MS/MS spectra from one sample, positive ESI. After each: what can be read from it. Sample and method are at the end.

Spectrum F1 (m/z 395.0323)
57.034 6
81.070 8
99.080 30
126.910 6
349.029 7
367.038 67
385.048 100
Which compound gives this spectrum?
Neutral losses: CO to 367.038. Small ions: 99.080 C6H11O+. RT 3.6 min.

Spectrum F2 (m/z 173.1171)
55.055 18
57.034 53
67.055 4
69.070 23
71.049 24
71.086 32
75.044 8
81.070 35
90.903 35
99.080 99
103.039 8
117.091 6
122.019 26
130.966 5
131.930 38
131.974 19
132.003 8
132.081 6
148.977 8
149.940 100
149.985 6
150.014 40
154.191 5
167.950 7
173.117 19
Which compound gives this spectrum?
Tentative composition C9H17O3+. RT 3.2 min.
Chance of each structure for C9H18O4 [M+H-H2O]+: [(2R)-2,3-dihydroxypropyl] hexanoate, CCCCCC(=O)OCC(O)CO (0.27); 3,3-dihydroxypropyl hexanoate, CCCCCC(=O)OCCC(O)O (0.17); not listed (0.56)
Peak assignments: 55.055 = C4H7+ (loss of C5H10O3); 57.034 = C3H5O+ (loss of C6H12O2); 67.055 = C5H7+ (loss of C4H10O3); 69.070 = C5H9+ (loss of C4H8O3); 71.049 = C4H7O+ (loss of C5H10O2); 71.086 = C5H11+ (loss of C4H6O3); 75.044 = C3H7O2+ (loss of C6H10O); 81.070 = C6H9+ (loss of C3H8O3); 99.080 = C6H11O+ (loss of C3H6O2); 103.039 = C4H7O3+ (loss of C5H10); 117.091 = C6H13O2+ (loss of C3H4O); 173.117 = C9H17O3+ precursor

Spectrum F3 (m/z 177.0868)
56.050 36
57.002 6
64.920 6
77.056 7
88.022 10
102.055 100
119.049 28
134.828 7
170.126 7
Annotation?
[M+H]+ of C6H12N2O4; best candidate, uncertain: Ethylenediaminediacetic acid, O=C(O)CNCCNCC(=O)O. This spectrum alone may not be enough to confirm it. RT 3.9 min.
Chance of each structure for C6H12N2O4 [M+H]+: Ethylenediaminediacetic acid, O=C(O)CNCCNCC(=O)O (0.56); not listed (0.44)
Peak assignments: 56.050 = C3H6N+ (loss of C3H7NO4); 102.055 = C4H8NO2+ (loss of C2H5NO2)

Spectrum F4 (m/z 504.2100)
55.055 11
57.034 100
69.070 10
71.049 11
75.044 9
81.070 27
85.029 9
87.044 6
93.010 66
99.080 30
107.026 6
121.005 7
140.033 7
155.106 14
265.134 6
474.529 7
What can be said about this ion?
Small ions: 155.106 C9H15O2+, 99.080 C6H11O+, 87.044 C4H7O2+, 81.070 C6H9+, 75.044 C3H7O2+, 71.049 C4H7O+, 69.070 C5H9+, 55.055 C4H7+. RT 5.9 min.

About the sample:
Source: Homo sapiens
Acquired on: Q Exactive
Preparation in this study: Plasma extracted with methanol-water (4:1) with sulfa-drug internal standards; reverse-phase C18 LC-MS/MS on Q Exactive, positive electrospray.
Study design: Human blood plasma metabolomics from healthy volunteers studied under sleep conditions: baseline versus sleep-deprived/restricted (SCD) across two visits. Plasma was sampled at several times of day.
Extract: methanol-water (4:1)
Sampling clock time: 17:20
Time: Visit2
Method: C18 positive mode Q Exactive
Clinical group: sleep deprivation
Material: blood plasma
Dataset: ONR Primary - Human-Plasma
Accession: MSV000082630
